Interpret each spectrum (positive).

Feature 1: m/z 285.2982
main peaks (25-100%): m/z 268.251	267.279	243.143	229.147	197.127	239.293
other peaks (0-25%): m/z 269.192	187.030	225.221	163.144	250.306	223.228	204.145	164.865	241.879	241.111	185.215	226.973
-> Precursor loses CH2O2 to 239.293. No confident formula. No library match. RT 1.3 min.

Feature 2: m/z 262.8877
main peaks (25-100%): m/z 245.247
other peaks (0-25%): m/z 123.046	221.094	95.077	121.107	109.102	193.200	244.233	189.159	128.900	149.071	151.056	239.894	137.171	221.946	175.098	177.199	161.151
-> Reads as inorganic or metal-containing ion. A better scan would help confirm this. (p = 0.78). RT 1.8 min.

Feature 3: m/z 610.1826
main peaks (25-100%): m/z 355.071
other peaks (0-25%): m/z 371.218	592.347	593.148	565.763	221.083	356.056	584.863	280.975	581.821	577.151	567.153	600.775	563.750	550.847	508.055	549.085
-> Reads as siloxane background ion. A better scan would help confirm this. (p = 0.93). RT 1.9 min.

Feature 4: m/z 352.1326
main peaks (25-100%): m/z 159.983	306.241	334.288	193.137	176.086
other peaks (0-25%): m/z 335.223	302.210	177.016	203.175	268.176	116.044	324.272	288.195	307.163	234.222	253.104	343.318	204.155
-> Ion formula C16H22N3O4S+; adduct and structure open. A better scan would help confirm this. Some main peaks are unassigned, so the spectrum may be mixed. RT 2.8 min.

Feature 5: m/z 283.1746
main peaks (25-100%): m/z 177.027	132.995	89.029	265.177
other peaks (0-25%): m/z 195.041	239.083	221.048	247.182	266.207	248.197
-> Ion formula C12H27O7+; adduct and structure open. A better scan would help confirm this. Some main peaks are unassigned, so the spectrum may be mixed. RT 3.0 min.

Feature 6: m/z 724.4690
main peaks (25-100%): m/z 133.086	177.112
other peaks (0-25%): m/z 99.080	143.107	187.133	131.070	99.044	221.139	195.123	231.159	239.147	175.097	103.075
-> Best ion formula, uncertain: C32H70NO16+. (p = 0.65). RT 3.2 min.
Annotated peaks: 187.133 C10H19O3+; 177.112 C8H17O4+; 143.107 C8H15O2+; 133.086 C6H13O3+; 131.070 C6H11O3+; 99.080 C6H11O+; 99.044 C5H7O2+
Candidates for C32H66O16 [M+NH4]+, with the chance of each: OCCOCCOCCOCCOCCOCCOCCOCCCCOCCOCCOCCOCCOCCOCCOCCO (in silico) 16%; something else 84%

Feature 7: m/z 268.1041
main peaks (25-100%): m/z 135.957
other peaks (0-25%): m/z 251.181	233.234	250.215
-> Best ion formula, uncertain: C10H14N5O4+. A better scan would help confirm this. Some main peaks are unassigned, so the spectrum may be mixed. RT 3.6 min.

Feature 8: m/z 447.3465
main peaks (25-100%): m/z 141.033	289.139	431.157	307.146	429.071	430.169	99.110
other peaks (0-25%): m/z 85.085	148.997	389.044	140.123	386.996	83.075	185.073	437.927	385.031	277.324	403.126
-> Best ion formula, uncertain: C28H47O4+. Some main peaks are unassigned, so the spectrum may be mixed. RT 3.7 min.

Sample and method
Organism or sample type: Homo sapiens
Acquired on: LTQ Orbitrap Velos
Method: lipidomics, positive mode
Treatment: mock infection
Material: Calu-3 2B4 cells
Time: 0 hours
Study: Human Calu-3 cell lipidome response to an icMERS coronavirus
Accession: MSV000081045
